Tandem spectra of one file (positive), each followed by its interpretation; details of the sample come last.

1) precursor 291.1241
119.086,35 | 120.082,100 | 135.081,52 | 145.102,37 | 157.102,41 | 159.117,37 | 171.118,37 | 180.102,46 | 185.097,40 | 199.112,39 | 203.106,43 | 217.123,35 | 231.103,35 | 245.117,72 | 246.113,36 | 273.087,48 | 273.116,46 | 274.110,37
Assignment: Losses from the precursor: C2H4O2 to 231.103, C2H2O3 to 217.123. Low-mass fragments fit 171.118 C13H15+, 159.117 C12H15+, 157.102 C12H13+, 145.102 C11H13+, 120.082 C8H10N+, 119.086 C9H11+. Possible markers: 120.082 (phenylalanine immonium). No formula scored well. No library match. Observed at 5.6 min.

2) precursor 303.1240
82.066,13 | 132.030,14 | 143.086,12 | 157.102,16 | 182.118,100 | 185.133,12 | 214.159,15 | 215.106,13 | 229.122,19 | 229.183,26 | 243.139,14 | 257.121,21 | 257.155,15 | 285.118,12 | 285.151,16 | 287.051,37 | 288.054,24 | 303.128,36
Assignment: The ion is C17H19O5+. Possibly formed in the source. Observed at 5.6 min.

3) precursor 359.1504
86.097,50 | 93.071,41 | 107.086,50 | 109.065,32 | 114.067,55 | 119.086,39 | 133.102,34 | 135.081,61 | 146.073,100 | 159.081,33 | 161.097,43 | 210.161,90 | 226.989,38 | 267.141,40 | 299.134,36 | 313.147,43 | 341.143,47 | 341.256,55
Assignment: Low-mass fragments fit 119.086 C9H11+, 107.086 C8H11+, 93.071 C7H9+, 86.097 C5H12N+. Possible markers: 86.097 (leucine or isoleucine immonium). No formula scored well. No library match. Observed at 5.6 min.

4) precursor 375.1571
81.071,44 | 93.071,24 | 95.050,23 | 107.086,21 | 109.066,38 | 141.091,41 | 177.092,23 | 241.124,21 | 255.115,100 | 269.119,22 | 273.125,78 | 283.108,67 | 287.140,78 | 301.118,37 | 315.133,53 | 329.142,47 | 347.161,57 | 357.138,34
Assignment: Low-mass fragments fit 107.086 C8H11+, 95.050 C6H7O+, 93.071 C7H9+, 81.071 C6H9+. Candidate ion formulas, none certain: C19H23N2O6+, score 0.35. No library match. Observed at 5.6 min.

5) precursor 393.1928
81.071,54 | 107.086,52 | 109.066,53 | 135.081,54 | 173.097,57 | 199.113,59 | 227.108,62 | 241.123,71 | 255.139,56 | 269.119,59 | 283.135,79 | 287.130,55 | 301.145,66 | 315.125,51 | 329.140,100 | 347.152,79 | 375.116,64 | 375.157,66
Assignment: Ion formula probably C21H29O7+. Confidence 0.60. Observed at 5.6 min.
Peaks:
81.071: C6H9+
107.086: C8H11+
109.066: C7H9O+
173.097: C12H13O+
199.113: C14H15O+
227.108: C15H15O2+
241.123: C16H17O2+
255.139: C17H19O2+
283.135: C18H19O3+
287.130: C17H19O4+
301.145: C18H21O4+
315.125: C18H19O5+
329.140: C19H21O5+
347.152: C19H23O6+

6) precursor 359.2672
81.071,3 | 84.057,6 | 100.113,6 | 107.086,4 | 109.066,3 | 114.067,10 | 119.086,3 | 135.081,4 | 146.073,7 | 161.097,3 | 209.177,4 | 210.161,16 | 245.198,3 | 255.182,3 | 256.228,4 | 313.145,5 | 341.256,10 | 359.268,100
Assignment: Ion formula probably C17H35N4O4+. Confidence 0.64. Observed at 5.6 min.
Peaks:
81.071: C6H9+
84.057: C3H6N3+
100.113: C6H14N+
107.086: C8H11+
109.066: C7H9O+
114.067: C4H8N3O+
119.086: C9H11+
161.097: C11H13O+
209.177: C11H21N4+
210.161: C11H20N3O+
245.198: C11H25N4O2+
255.182: C12H23N4O2+
256.228: C15H30NO2+
341.256: C17H33N4O3+
359.268: C17H35N4O4+ (precursor)

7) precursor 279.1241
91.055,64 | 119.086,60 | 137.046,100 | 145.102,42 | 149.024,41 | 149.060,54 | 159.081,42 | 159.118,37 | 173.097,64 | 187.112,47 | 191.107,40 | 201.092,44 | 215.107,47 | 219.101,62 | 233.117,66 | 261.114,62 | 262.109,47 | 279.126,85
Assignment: Losses from the precursor: H2O to 261.114, CH2O2 + H2O to 215.107. Low-mass fragments fit 159.118 C12H15+, 145.102 C11H13+, 119.086 C9H11+, 91.055 C7H7+. Possible markers: 91.055 (benzyl or tropylium). No formula scored well. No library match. Observed at 5.6 min.

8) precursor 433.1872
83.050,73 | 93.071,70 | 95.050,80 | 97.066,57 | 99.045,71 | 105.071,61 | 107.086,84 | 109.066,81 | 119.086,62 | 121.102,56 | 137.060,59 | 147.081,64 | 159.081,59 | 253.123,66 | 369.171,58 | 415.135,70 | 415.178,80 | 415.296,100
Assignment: Ion formula probably C23H29O8+. Confidence 0.84. Observed at 5.6 min.
Peaks:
83.050: C5H7O+
93.071: C7H9+
95.050: C6H7O+
97.066: C6H9O+
99.045: C5H7O2+
105.071: C8H9+
107.086: C8H11+
109.066: C7H9O+
119.086: C9H11+
137.060: C8H9O2+
147.081: C10H11O+
159.081: C11H11O+
253.123: C17H17O2+
369.171: C22H25O5+
415.178: C23H27O7+

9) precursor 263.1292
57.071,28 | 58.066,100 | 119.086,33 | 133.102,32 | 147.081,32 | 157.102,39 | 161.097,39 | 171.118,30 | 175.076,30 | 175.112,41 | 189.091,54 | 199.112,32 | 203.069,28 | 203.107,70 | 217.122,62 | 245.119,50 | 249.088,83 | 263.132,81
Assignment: Likely formula C15H18O4 ([M+H]+, ion C15H19O4+). Confidence 0.96. Observed at 5.6 min.
Peaks:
57.071: C4H9+
119.086: C9H11+
147.081: C10H11O+
157.102: C12H13+
161.097: C11H13O+
171.118: C13H15+
175.076: C11H11O2+
175.112: C12H15O+
199.112: C14H15O+
203.107: C13H15O2+
245.119: C15H17O3+
263.132: C15H19O4+ (precursor)

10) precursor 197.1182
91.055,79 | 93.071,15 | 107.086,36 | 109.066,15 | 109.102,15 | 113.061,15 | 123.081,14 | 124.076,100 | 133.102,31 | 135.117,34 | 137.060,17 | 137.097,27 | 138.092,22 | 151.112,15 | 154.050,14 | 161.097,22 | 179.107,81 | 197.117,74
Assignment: [M+H]+ of C11H16O3, probably Loliolide, CC1(C)CC(O)CC2(C)OC(=O)C=C12. Class: Benzofurans. Confidence 0.78. Observed at 5.7 min.
Peaks:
91.055: C7H7+
93.071: C7H9+
107.086: C8H11+
109.066: C7H9O+
109.102: C8H13+
113.061: C6H9O2+
135.117: C10H15+
137.060: C8H9O2+
137.097: C9H13O+
151.112: C10H15O+
161.097: C11H13O+
179.107: C11H15O2+
197.117: C11H17O3+ (precursor)
Ranked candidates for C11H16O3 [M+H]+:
Loliolide, CC1(C)CC(O)CC2(C)OC(=O)C=C12, p=0.78
not listed, p=0.22

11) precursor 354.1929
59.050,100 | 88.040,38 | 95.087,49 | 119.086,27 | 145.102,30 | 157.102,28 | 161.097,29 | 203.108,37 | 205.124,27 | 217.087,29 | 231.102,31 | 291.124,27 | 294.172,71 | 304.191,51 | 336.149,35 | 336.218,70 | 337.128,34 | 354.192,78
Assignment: Ion formula probably C18H28NO6+. Confidence 0.72. Observed at 5.7 min.
Peaks:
59.050: C3H7O+
95.087: C7H11+
119.086: C9H11+
145.102: C11H13+
157.102: C12H13+
161.097: C11H13O+
203.108: C13H15O2+
205.124: C13H17O2+
291.124: C16H19O5+
294.172: C16H24NO4+
354.192: C18H28NO6+ (precursor)

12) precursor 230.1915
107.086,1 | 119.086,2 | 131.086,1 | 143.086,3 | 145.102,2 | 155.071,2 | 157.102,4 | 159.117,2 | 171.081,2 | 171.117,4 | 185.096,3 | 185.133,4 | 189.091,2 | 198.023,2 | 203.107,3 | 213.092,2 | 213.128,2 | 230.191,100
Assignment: Ion formula probably C16H24N+. Observed at 5.7 min.

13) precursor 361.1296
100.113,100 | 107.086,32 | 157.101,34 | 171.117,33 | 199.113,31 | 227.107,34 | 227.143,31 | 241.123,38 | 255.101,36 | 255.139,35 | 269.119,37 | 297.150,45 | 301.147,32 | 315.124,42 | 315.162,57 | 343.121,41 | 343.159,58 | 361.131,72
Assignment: Ion formula probably C19H21O7+. Confidence 0.84. Observed at 5.7 min.
Peaks:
107.086: C8H11+
157.101: C12H13+
171.117: C13H15+
199.113: C14H15O+
227.107: C15H15O2+
227.143: C16H19O+
241.123: C16H17O2+
255.139: C17H19O2+
269.119: C17H17O3+
315.124: C18H19O5+
343.121: C19H19O6+
361.131: C19H21O7+ (precursor)

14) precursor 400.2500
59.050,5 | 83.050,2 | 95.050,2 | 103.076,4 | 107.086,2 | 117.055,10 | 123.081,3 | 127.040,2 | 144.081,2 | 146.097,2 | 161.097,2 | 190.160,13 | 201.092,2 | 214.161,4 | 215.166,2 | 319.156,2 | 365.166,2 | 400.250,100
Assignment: Ion formula probably C24H34NO4+. This scan alone may not settle the call. Confidence 0.70. Observed at 5.7 min.
Peaks:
59.050: C3H7O+
83.050: C5H7O+
95.050: C6H7O+
103.076: C5H11O2+
107.086: C8H11+
117.055: C5H9O3+
127.040: C6H7O3+
144.081: C10H10N+
146.097: C10H12N+
161.097: C11H13O+
190.160: C13H20N+
201.092: C13H13O2+
214.161: C15H20N+
215.166: C12H23O3+
400.250: C24H34NO4+ (precursor)

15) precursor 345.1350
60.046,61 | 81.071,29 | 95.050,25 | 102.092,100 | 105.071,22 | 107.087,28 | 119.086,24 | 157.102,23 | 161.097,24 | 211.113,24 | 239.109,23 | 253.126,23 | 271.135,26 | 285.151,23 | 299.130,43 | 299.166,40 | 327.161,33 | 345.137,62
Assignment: Ion formula probably C19H21O6+. Confidence 0.84. Observed at 5.7 min.
Peaks:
81.071: C6H9+
95.050: C6H7O+
105.071: C8H9+
107.087: C8H11+
119.086: C9H11+
157.102: C12H13+
161.097: C11H13O+
211.113: C15H15O+
239.109: C16H15O2+
271.135: C17H19O3+
299.130: C18H19O4+
345.137: C19H21O6+ (precursor)

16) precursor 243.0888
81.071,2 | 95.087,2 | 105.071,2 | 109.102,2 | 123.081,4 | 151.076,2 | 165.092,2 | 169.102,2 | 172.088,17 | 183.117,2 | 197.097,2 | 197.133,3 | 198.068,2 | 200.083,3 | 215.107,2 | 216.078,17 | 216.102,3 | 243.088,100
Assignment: [M+H]+ of C12H10N4O2; probably lumichrome, Cc1cc2nc3[nH]c(=O)[nH]c(=O)c3nc2cc1C or a near isomer. Confidence 0.84. Observed at 5.8 min.
Peaks:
105.071: C8H9+
172.088: C10H10N3+
198.068: C11H8N3O+
200.083: C11H10N3O+
216.078: C11H10N3O2+
243.088: C12H11N4O2+ (precursor)
Ranked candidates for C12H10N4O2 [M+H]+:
lumichrome, Cc1cc2nc3[nH]c(=O)[nH]c(=O)c3nc2cc1C, p=0.28
8,9-dimethyl-1H-pyrimido[5,4-c]cinnoline-2,4-dione, Cc1cc2nnc3c(=O)[nH]c(=O)[nH]c3c2cc1C, p=0.07
not listed, p=0.65

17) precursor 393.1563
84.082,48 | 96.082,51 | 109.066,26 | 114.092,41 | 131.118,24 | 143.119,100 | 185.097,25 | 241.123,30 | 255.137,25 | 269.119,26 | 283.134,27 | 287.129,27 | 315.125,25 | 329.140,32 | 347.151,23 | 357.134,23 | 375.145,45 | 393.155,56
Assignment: Losses from the precursor: H2O to 375.145, CH2O2 to 347.151, CH2O2 + H2O to 329.140. Low-mass fragments fit 114.092 C6H12NO+, 109.066 C7H9O+, 96.082 C6H10N+, 84.082 C5H10N+. Possible markers: 84.082 (lysine or pipecolate immonium). No formula scored well. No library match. Observed at 5.8 min.

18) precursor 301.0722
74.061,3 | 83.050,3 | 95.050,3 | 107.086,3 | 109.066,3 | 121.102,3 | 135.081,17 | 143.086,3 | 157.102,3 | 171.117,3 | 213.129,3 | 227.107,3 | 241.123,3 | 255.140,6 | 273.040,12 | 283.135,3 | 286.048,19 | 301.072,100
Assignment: The ion is C16H13O6+. Observed at 5.8 min.

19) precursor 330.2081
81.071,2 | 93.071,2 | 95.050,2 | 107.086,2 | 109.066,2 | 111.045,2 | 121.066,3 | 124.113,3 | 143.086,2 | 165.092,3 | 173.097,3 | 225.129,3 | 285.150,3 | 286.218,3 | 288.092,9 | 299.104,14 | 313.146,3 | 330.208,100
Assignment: Ion formula probably C20H28NO3+. Confidence 0.82. Observed at 5.8 min.
Peaks:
81.071: C6H9+
93.071: C7H9+
95.050: C6H7O+
107.086: C8H11+
109.066: C7H9O+
111.045: C6H7O2+
121.066: C8H9O+
143.086: C11H11+
165.092: C10H13O2+
173.097: C12H13O+
225.129: C16H17O+
285.150: C18H21O3+
286.218: C19H28NO+
330.208: C20H28NO3+ (precursor)

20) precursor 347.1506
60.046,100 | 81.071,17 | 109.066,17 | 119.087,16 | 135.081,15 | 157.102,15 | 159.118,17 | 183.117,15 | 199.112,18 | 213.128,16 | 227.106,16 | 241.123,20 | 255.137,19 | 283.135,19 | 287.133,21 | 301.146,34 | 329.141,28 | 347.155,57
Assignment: Losses from the precursor: H2O to 329.141, CH2O2 to 301.146, CH2O2 + H2O to 283.135. Low-mass fragments fit 159.118 C12H15+, 157.102 C12H13+, 119.087 C9H11+, 109.066 C7H9O+, 81.071 C6H9+, 60.046 C2H6NO+. Candidate ion formulas, none certain: C20H19N4O2+, score 0.16. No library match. Observed at 5.8 min.

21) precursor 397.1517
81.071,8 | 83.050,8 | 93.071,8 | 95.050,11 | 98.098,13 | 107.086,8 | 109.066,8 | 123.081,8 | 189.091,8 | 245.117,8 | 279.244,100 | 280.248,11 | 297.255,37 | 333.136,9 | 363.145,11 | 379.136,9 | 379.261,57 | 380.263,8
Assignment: Likely formula C19H24O9 ([M+H]+, ion C19H25O9+). Observed at 5.9 min.

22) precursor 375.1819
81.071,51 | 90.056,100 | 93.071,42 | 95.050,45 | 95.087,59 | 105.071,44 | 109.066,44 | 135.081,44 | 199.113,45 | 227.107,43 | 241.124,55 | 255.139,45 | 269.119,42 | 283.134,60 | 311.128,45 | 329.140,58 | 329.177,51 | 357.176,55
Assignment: Likely formula C21H26O6 ([M+H]+, ion C21H27O6+). Confidence 0.91. Observed at 5.9 min.
Peaks:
81.071: C6H9+
93.071: C7H9+
95.050: C6H7O+
95.087: C7H11+
105.071: C8H9+
109.066: C7H9O+
199.113: C14H15O+
227.107: C15H15O2+
241.124: C16H17O2+
255.139: C17H19O2+
269.119: C17H17O3+
283.134: C18H19O3+
311.128: C19H19O4+
329.140: C19H21O5+
329.177: C20H25O4+
Ranked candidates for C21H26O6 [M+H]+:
CC(C)C12OC1C1OC13C1(C)CCC4=C(COC(=O)C4)C1CC1OC13C2O, p=0.04
C=C(C)C1CC(=O)C(OCC)CC(=O)C=C(C)CC2C=C(CC1=O)C(=O)O2, p=0.04
2-Desmethylquassin, COC1=C(C)C2CC(=O)OC3CC4C(C)C=C(O)C(=O)C4(C)C(C1=O)C32C, p=0.03
C=C1C=C(C)C2CC3OC(=O)CC4C(=C)C(O)C5(O)OCC34C5C2(C)C1O, p=0.03
not listed, p=0.86

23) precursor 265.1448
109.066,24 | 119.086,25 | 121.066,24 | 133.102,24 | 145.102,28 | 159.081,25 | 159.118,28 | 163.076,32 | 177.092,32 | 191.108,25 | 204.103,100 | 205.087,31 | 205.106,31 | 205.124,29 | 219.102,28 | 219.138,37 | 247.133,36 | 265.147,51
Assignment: Likely formula C15H20O4 ([M+H]+, ion C15H21O4+). Confidence 0.99. Observed at 5.9 min.
Peaks:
109.066: C7H9O+
119.086: C9H11+
121.066: C8H9O+
145.102: C11H13+
159.081: C11H11O+
159.118: C12H15+
163.076: C10H11O2+
177.092: C11H13O2+
191.108: C12H15O2+
205.087: C12H13O3+
205.124: C13H17O2+
219.102: C13H15O3+
219.138: C14H19O2+
247.133: C15H19O3+
265.147: C15H21O4+ (precursor)
Ranked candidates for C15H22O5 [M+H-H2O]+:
artemisinin, CC1CCC2C(C)C(=O)OC3OC4(C)CCC1C32OO4, p=0.12
not listed, p=0.88

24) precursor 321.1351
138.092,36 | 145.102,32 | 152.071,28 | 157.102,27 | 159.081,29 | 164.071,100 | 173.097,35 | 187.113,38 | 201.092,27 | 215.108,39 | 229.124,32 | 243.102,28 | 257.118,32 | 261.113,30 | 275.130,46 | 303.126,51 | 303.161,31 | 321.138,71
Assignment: Losses from the precursor: H2O to 303.126, CH2O2 to 275.130, CH2O2 + H2O to 257.118, C6H8O6 to 145.102. Low-mass fragments fit 157.102 C12H13+, 145.102 C11H13+. Candidate ion formulas, none certain: C18H17N4O2+, score 0.25. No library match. Observed at 5.9 min.

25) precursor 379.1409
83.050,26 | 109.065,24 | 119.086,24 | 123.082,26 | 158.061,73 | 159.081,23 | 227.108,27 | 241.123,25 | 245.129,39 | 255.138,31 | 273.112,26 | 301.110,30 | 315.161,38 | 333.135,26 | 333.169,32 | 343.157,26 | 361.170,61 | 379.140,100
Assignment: Likely formula C19H22O8 ([M+H]+, ion C19H23O8+). Confidence 0.75. Observed at 5.9 min.
Peaks:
83.050: C5H7O+
109.065: C7H9O+
119.086: C9H11+
159.081: C11H11O+
227.108: C15H15O2+
241.123: C16H17O2+
255.138: C17H19O2+
273.112: C16H17O4+
301.110: C17H17O5+
333.135: C18H21O6+
379.140: C19H23O8+ (precursor)

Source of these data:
Source given for the study: environmental samples
Sample metadata: method: laboratory 12; extract: PPL solid-phase extraction; material: algae extract 45% in marine DOM
Project: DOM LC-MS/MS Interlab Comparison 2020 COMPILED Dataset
